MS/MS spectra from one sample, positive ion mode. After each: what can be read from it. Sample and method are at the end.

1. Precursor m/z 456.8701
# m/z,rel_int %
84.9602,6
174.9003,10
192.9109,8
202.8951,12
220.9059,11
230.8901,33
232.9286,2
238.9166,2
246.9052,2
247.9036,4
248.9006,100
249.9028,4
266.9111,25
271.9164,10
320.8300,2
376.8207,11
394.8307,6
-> Likely inorganic or metal-containing ion. (p = 0.80). Elutes at 879 s.

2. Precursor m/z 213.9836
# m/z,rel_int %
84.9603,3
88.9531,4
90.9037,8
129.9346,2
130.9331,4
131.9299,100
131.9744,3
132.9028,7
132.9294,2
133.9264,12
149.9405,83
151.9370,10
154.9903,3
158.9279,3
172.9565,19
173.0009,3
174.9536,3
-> Likely inorganic or metal-containing ion. (p = 0.80). Elutes at 879 s.

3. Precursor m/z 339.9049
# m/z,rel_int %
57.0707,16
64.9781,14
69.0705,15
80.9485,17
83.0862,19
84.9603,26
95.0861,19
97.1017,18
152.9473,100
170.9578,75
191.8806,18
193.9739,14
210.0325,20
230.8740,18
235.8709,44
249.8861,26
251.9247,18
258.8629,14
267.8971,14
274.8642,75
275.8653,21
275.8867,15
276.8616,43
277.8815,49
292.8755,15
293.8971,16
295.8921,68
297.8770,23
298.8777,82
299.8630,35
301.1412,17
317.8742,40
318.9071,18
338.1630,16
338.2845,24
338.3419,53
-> Likely inorganic or metal-containing ion. (p = 0.65). Elutes at 880 s.

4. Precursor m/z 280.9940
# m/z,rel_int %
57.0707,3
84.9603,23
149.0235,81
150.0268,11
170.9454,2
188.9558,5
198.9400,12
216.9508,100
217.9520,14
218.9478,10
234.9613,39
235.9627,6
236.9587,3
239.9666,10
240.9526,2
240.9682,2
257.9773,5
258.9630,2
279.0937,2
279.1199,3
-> Likely inorganic or metal-containing ion. (p = 0.80). Elutes at 880 s.

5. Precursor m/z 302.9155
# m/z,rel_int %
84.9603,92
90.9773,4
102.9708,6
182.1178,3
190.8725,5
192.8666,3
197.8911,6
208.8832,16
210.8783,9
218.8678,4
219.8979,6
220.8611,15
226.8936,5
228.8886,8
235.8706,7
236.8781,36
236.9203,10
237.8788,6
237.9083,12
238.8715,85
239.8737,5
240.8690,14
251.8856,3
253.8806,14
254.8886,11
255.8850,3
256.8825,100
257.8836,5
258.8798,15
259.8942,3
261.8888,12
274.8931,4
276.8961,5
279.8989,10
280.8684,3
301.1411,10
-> Likely inorganic or metal-containing ion. (p = 0.80). Elutes at 881 s.

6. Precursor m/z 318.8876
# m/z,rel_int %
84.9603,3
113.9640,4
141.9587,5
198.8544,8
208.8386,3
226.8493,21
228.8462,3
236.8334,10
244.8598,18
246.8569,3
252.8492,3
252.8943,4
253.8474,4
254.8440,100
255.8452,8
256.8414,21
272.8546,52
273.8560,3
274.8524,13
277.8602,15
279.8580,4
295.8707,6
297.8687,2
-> Likely inorganic or metal-containing ion. (p = 0.80). Elutes at 881 s.

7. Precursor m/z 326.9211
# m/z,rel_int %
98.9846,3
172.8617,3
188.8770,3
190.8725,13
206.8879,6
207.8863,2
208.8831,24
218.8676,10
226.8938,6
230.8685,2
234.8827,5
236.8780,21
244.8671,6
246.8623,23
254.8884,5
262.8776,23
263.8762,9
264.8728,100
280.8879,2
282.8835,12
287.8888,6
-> Likely inorganic or metal-containing ion. (p = 0.80). Elutes at 882 s.

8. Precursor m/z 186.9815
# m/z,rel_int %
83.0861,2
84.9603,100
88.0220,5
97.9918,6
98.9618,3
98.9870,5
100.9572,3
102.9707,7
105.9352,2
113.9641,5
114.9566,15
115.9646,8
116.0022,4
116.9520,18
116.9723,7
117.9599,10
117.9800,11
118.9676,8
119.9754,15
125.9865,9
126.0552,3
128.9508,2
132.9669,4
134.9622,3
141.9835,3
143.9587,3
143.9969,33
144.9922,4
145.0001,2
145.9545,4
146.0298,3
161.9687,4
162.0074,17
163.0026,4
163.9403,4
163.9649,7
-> Likely inorganic or metal-containing ion. (p = 0.80). Elutes at 882 s.

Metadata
Instrument: Q Exactive HF-X
Sample metadata: method: positive mode, MS2, Q Exactive HF-X; run type: blank
Study: DOM Interlab-LCMS 2021 - lab 18
Repository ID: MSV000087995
